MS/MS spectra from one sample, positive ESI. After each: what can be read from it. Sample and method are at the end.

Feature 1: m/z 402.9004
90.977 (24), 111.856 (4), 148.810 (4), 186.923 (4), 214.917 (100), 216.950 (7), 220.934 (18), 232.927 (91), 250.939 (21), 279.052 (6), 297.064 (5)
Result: Likely inorganic or metal-containing ion. (p = 0.80). RT = 1.3 min

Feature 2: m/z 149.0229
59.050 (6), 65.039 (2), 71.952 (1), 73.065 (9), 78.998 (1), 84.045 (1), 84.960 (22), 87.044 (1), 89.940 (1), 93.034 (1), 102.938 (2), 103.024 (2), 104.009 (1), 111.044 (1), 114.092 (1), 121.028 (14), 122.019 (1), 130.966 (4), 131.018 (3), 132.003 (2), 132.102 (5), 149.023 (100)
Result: Mass differences fit CO to 121.028. Composition C8H5O3+; not identified further. RT = 1.4 min

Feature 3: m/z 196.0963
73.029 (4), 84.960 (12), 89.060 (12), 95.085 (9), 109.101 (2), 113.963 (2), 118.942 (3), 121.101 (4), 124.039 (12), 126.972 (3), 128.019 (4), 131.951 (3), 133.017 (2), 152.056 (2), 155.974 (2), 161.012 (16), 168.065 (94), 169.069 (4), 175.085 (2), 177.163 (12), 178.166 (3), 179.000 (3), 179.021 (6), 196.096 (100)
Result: Mass differences fit C2H4 to 168.065. Ion C10H14NO3+, likely [M]+ of C10H14NO3; structure open. (p = 0.88). RT = 1.4 min.
Structure candidates for C10H14NO3 [M]+, most likely first: CCOC(=O)c1ccc[n+](CCO)c1 (in silico) (13%); CCOC(=O)c1cc[n+](CCO)cc1 (in silico) (7%); something else (80%)

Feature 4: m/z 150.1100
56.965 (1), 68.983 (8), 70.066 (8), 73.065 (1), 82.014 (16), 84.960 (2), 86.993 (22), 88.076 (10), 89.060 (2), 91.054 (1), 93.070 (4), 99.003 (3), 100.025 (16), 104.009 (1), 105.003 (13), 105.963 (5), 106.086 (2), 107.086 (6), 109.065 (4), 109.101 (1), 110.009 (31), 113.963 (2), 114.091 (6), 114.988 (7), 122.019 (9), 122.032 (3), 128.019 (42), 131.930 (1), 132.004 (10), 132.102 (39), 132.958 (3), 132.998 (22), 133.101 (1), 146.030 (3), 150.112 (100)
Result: Fragments with one fitting formula: 106.086 C4H12NO2+. No confident formula. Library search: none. RT = 1.4 min

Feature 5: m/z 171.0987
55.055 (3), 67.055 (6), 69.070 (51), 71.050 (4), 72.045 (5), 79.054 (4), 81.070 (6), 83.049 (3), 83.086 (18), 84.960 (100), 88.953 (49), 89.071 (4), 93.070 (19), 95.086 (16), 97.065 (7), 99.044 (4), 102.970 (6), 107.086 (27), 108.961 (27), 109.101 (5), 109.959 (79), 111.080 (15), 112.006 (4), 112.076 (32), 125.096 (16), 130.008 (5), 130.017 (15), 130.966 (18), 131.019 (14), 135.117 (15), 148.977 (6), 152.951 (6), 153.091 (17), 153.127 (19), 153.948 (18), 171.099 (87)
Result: Ion formula probably C7H16NaO3+. This ion alone may not settle the call. Much of the strong signal is not assigned to this ion. RT = 1.4 min

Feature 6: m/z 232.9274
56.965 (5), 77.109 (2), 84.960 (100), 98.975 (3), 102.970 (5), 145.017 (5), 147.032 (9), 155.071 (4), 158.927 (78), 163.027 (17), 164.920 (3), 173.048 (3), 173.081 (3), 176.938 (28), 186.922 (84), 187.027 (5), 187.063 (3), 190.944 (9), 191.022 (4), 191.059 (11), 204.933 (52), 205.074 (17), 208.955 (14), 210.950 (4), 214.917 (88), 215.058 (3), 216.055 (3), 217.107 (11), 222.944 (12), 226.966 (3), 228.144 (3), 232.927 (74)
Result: Likely inorganic or metal-containing ion. (p = 0.80). RT = 1.3 min

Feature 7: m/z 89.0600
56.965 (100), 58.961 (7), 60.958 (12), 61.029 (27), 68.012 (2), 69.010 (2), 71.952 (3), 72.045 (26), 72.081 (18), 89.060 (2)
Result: Mass differences fit C2H4 to 61.029. Composition C4H9O2+; not identified further. This scan alone may not settle the call. Much of the strong signal is not assigned to this ion. RT = 1.4 min

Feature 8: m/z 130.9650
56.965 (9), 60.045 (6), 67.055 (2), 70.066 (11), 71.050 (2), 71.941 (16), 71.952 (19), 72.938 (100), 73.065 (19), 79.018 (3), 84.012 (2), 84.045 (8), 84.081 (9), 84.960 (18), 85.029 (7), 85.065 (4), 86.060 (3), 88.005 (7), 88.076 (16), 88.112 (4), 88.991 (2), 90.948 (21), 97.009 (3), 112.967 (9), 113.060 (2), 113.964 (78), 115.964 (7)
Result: Likely iron adduct ion: FeC2H5NO2+. This scan alone may not settle the call. (p = 0.95). RT = 1.4 min

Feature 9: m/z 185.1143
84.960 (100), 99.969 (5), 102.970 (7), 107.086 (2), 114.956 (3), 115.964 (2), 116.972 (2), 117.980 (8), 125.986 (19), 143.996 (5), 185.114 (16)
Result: Ion formula probably C10H17O3+. This ion alone may not settle the call. Much of the strong signal is not assigned to this ion. RT = 1.4 min

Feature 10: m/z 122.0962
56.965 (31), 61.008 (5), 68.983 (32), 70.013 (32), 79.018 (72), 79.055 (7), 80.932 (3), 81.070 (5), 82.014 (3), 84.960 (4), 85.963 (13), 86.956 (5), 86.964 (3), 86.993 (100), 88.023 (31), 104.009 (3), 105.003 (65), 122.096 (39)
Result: Ion formula probably C8H12N+. This scan alone may not settle the call. Much of the strong signal is not assigned to this ion. RT = 1.4 min

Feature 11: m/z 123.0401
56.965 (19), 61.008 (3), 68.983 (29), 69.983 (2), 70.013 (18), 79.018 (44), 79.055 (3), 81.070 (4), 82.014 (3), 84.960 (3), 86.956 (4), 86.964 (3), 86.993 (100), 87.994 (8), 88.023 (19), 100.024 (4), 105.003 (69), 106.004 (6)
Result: Ion formula probably C5H8NaO2+. This ion alone may not settle the call. Much of the strong signal is not assigned to this ion. RT = 1.3 min

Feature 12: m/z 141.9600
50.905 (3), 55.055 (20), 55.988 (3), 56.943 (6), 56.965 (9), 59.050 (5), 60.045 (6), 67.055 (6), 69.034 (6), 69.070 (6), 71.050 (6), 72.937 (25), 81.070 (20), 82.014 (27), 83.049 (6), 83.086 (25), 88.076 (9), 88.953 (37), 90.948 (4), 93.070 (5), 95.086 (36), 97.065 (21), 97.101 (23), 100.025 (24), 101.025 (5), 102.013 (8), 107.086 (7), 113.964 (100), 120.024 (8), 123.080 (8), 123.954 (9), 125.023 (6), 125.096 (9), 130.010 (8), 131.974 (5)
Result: No confident formula. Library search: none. RT = 1.4 min

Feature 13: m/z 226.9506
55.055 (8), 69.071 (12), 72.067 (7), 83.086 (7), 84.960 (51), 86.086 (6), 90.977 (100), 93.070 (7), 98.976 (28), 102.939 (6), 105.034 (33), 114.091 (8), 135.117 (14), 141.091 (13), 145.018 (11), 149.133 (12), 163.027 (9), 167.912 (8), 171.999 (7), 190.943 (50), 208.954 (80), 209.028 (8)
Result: Likely inorganic or metal-containing ion. This scan alone may not settle the call. (p = 0.78). RT = 1.3 min

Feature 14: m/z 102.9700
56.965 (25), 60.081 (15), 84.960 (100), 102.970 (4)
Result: Likely inorganic or metal-containing ion. (p = 0.80). RT = 1.4 min

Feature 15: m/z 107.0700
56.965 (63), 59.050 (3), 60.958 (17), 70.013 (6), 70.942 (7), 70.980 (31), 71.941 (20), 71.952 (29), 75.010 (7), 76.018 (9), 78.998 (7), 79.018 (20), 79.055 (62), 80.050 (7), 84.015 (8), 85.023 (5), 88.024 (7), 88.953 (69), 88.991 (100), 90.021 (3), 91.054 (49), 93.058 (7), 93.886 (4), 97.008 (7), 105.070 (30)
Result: Composition C4H11O3+; not identified further. This scan alone may not settle the call. Much of the strong signal is not assigned to this ion. RT = 1.4 min

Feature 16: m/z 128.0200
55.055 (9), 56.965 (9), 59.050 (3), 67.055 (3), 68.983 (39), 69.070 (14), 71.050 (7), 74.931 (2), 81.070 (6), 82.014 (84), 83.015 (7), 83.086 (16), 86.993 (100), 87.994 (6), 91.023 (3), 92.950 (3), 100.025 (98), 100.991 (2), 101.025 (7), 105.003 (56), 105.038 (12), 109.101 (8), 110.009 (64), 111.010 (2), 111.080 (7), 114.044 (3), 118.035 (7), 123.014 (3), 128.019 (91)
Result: Likely magnesium adduct ion: MgC3H6NO3+. (p = 0.56). RT = 1.3 min

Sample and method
Organisms in the study include: Bacteria, Fungi
MS platform: Q Exactive Plus
Sample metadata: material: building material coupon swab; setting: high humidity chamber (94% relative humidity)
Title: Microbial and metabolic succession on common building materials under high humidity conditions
